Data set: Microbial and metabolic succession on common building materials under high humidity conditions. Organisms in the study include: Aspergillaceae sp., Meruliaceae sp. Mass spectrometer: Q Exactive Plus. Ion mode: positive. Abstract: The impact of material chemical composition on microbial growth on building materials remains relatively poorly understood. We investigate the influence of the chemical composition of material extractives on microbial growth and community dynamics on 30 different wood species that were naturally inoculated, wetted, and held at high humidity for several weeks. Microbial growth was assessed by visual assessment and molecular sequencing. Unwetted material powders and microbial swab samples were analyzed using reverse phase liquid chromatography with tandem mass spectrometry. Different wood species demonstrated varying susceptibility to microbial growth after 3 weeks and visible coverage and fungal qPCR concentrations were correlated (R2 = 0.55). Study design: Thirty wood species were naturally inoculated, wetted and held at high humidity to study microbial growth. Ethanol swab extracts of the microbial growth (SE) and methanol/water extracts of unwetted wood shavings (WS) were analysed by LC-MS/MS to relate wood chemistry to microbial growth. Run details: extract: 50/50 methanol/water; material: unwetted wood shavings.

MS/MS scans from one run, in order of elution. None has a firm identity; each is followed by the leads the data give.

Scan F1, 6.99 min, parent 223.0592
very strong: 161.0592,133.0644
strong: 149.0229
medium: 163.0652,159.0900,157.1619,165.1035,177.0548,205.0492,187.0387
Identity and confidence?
Ion C11H11O5+, likely [M+H]+ of C11H10O5; structure open. (p = 0.88).
Peaks:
m/z 133.0644 C9H9O+
m/z 149.0229 C8H5O3+
m/z 161.0592 C10H9O2+
m/z 177.0548 C10H9O3+
m/z 187.0387 C11H7O3+
m/z 205.0492 C11H9O4+

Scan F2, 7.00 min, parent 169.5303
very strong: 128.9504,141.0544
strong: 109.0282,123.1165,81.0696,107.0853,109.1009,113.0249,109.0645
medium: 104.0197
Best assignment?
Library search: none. Formula: undetermined.

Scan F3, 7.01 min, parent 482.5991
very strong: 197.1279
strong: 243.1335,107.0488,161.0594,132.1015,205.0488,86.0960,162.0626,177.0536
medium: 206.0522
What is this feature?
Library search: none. Formula: undetermined. By mass alone: 86.0960 C5H12N+. Often a marker: 86.0960 (leucine or isoleucine immonium); isomers are possible.

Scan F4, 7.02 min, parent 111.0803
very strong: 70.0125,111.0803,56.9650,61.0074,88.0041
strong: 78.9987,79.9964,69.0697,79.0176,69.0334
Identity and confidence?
Ion C7H11O+, likely [M+H]+ of C7H10O; structure open. Some main peaks are unassigned, so the spectrum may be mixed.

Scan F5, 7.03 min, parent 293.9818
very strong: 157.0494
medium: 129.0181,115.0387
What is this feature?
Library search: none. Tentative formulas, best first: C9H9ClNO6S+ (score 0.09, explains 79%).

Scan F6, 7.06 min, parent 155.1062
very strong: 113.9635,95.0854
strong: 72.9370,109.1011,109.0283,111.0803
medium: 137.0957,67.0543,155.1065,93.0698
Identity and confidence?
The ion is C9H15O2+. (p = 1.00).
Peaks:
m/z 67.0543 C5H7+
m/z 93.0698 C7H9+
m/z 95.0854 C7H11+
m/z 109.1011 C8H13+
m/z 111.0803 C7H11O+
m/z 137.0957 C9H13O+
m/z 155.1065 C9H15O2+ precursor
Chance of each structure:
5-pentyl-3H-furan-2-one, CCCCCC1=CCC(=O)O1 as [M+H]+ 0.05
4-oxononanoic acid, CCCCCC(=O)CCC(=O)O as [M+H-H2O]+ 0.05
other 0.90

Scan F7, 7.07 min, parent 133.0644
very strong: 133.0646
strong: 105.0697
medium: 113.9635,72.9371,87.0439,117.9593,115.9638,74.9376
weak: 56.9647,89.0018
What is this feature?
The ion is C9H9O+.

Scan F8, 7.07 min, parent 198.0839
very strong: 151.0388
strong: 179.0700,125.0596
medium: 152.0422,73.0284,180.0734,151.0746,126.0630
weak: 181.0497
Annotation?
[M+H]+ of C10H12O4; best candidate, uncertain: beta-Hydroxypropiovanillone, COc1cc(C(=O)CCO)ccc1O. Class: Organooxygen compounds. The selected precursor is its M+1 isotope peak. (p = 0.54)
